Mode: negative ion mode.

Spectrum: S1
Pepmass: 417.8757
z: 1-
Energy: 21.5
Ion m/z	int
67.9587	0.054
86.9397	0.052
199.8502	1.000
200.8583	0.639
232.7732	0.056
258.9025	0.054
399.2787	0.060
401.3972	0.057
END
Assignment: Likely inorganic or metal-containing ion. Retention time: 2.4 min.

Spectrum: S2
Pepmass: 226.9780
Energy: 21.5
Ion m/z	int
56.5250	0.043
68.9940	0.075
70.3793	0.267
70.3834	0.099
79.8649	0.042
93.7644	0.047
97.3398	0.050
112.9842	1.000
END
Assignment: Likely inorganic or metal-containing ion. A better scan would help confirm this. Retention time: 2.4 min.

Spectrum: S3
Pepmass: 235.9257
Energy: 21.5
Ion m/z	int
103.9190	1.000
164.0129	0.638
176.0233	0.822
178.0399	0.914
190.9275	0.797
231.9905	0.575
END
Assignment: Likely inorganic or metal-containing ion. Retention time: 2.5 min.

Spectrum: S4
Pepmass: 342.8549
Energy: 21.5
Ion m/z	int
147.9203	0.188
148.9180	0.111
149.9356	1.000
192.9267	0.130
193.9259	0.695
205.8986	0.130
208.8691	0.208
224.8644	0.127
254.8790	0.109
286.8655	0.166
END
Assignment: Likely inorganic or metal-containing ion. Retention time: 2.5 min.

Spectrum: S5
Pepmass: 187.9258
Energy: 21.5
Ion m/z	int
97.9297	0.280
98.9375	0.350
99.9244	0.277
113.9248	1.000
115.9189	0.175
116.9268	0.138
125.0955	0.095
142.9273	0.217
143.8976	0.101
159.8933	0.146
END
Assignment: Likely inorganic or metal-containing ion. Retention time: 2.5 min.

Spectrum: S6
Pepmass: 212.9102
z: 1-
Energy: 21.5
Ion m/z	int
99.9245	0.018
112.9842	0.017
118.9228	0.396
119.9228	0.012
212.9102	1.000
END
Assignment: Likely inorganic or metal-containing ion. Retention time: 2.5 min.

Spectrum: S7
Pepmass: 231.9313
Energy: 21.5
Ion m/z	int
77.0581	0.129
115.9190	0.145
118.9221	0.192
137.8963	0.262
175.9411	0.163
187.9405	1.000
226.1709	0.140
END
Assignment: Likely inorganic or metal-containing ion. A better scan would help confirm this. Retention time: 2.5 min.

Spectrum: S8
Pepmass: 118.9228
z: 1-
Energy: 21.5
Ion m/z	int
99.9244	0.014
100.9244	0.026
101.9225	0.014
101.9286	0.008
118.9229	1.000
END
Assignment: Likely inorganic or metal-containing ion. Retention time: 2.5 min.

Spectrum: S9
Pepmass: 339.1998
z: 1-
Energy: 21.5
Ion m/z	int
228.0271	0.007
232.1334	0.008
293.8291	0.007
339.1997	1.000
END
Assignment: The ion is C19H31O3S-. A better scan would help confirm this. Retention time: 2.5 min.

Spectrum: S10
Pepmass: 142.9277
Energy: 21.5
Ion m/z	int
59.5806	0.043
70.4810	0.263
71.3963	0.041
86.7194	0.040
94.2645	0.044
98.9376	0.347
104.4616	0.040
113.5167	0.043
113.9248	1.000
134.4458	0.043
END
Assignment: Likely inorganic or metal-containing ion. A better scan would help confirm this. Retention time: 2.5 min.

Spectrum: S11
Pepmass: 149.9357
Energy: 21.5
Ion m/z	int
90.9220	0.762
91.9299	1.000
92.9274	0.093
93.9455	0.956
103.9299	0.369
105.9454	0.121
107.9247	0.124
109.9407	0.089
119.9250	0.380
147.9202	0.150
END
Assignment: Likely inorganic or metal-containing ion. Retention time: 2.5 min.

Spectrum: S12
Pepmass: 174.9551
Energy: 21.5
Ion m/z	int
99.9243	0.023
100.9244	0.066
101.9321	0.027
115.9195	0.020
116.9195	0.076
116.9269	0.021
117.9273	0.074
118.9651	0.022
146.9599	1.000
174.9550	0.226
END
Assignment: Likely inorganic or metal-containing ion. Retention time: 2.5 min.

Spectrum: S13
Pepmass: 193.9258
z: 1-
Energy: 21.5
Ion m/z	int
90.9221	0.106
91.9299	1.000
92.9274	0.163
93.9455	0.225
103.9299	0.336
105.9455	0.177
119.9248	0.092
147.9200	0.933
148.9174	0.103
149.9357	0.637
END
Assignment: Likely inorganic or metal-containing ion. Retention time: 2.5 min.

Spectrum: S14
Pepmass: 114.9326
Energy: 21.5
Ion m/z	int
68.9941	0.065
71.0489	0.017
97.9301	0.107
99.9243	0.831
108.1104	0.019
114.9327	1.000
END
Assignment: Likely inorganic or metal-containing ion. A better scan would help confirm this. Retention time: 2.6 min.

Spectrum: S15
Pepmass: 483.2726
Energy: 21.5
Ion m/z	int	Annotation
152.9937	0.044
227.0320	0.040	C6H12O7P-
255.2330	0.292	C16H31O2-
398.7260	0.026
483.2724	1.000	C22H44O9P- (precursor)
END
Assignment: Tentatively the lipid LPG 16:0 (C22H45O9P, [M-H]-). Retention time: 2.6 min.

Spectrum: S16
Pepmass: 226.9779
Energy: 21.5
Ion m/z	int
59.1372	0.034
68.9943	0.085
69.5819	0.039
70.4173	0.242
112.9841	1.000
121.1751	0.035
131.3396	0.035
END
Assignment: Likely inorganic or metal-containing ion. A better scan would help confirm this. Retention time: 2.6 min.

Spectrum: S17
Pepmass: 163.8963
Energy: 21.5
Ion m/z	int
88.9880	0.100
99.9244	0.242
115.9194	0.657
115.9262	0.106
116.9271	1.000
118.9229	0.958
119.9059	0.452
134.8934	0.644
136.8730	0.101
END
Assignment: Likely inorganic or metal-containing ion. Retention time: 2.6 min.

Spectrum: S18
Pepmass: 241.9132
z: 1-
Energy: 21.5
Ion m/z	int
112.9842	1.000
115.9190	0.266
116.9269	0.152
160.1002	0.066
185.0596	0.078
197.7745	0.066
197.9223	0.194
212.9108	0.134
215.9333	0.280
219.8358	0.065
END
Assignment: Likely inorganic or metal-containing ion. Retention time: 2.6 min.

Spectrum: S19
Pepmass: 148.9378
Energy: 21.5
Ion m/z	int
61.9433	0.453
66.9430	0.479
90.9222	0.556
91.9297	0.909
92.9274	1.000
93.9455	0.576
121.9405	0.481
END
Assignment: Likely inorganic or metal-containing ion. The spectrum may be mixed. Retention time: 2.7 min.

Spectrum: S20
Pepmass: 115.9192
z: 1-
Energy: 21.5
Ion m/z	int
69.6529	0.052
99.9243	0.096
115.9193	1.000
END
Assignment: Likely inorganic or metal-containing ion. A better scan would help confirm this. Retention time: 2.7 min.

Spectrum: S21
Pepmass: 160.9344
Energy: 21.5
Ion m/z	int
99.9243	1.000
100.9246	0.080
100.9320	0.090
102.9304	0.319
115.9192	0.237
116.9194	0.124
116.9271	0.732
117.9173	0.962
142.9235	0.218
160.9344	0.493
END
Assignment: Likely inorganic or metal-containing ion. The spectrum may be mixed. Retention time: 2.7 min.

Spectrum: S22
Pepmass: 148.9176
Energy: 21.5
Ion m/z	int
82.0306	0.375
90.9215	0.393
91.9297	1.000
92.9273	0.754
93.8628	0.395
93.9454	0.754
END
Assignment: Likely inorganic or metal-containing ion. Retention time: 2.7 min.

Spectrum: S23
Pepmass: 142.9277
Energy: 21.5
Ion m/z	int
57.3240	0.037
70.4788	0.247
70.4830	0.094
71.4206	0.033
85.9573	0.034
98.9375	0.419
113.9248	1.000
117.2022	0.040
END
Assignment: Likely inorganic or metal-containing ion. A better scan would help confirm this. Retention time: 2.7 min.

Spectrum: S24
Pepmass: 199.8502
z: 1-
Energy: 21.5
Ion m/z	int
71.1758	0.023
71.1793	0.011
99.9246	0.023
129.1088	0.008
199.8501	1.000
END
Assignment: Likely inorganic or metal-containing ion. A better scan would help confirm this. Retention time: 2.7 min.

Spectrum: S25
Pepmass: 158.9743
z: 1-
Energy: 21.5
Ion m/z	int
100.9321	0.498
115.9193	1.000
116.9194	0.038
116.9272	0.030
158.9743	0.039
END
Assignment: Likely inorganic or metal-containing ion. Retention time: 2.7 min.

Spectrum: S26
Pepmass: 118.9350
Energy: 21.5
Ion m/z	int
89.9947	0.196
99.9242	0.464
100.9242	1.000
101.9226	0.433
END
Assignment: Likely inorganic or metal-containing ion. A better scan would help confirm this. The spectrum may be mixed. Retention time: 2.7 min.

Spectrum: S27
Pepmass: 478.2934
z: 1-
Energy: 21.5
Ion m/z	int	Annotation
68.5710	0.040
71.1741	0.152
71.1781	0.112
76.4719	0.042
78.4141	0.045
80.8576	0.043
106.7454	0.040
203.9397	0.050
281.2484	1.000	C18H33O2-
478.2939	0.606	C23H45NO7P- (precursor)
END
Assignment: Tentatively the lipid LPE 18:1 (C23H46NO7P, [M-H]-). A better scan would help confirm this. Retention time: 2.7 min.

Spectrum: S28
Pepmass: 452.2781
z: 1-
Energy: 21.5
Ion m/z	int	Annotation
196.0372	0.087	C5H11NO5P-
214.0477	0.025
255.2327	1.000	C16H31O2-
452.2780	0.899	C21H43NO7P- (precursor)
END
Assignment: Probably LPE 16:0, C21H44NO7P, as [M-H]-. Retention time: 2.7 min.

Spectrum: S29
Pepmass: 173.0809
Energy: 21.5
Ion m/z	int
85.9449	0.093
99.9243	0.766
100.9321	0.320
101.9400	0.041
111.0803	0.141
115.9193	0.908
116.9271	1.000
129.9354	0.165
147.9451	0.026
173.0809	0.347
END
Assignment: Likely inorganic or metal-containing ion. Retention time: 2.7 min.

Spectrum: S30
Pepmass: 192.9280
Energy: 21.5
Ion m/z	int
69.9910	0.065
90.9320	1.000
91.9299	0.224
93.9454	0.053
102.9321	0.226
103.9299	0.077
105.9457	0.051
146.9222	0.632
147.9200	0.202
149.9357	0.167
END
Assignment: Likely inorganic or metal-containing ion. Retention time: 2.7 min.

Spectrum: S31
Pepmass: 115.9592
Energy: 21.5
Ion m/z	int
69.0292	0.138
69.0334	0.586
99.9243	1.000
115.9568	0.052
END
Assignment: Likely inorganic or metal-containing ion. A better scan would help confirm this. The spectrum may be mixed. Retention time: 2.7 min.

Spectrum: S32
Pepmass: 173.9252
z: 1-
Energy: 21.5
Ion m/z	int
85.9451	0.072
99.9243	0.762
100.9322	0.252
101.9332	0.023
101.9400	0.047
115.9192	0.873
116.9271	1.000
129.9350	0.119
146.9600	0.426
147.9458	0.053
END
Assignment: Likely inorganic or metal-containing ion. Retention time: 2.8 min.

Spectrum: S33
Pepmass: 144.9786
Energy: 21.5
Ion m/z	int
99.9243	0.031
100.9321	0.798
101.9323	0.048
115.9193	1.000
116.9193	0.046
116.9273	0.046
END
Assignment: Likely inorganic or metal-containing ion. The spectrum may be mixed. Retention time: 2.8 min.

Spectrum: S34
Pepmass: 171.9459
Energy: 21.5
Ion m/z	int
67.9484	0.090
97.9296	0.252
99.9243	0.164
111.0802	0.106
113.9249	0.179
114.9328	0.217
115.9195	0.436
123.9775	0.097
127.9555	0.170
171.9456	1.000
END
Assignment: Likely inorganic or metal-containing ion. Retention time: 2.8 min.

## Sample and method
Organism: Solanum lycopersicum
Instrument: Thermo Q Exactive Plus Orbitrap
Sample: treatment: control (no waterlogging); extract: isopropanol/chloroform/methanol lipid extraction; material: roots; method: C30 reversed phase, negative mode; strain: Moneymaker
Data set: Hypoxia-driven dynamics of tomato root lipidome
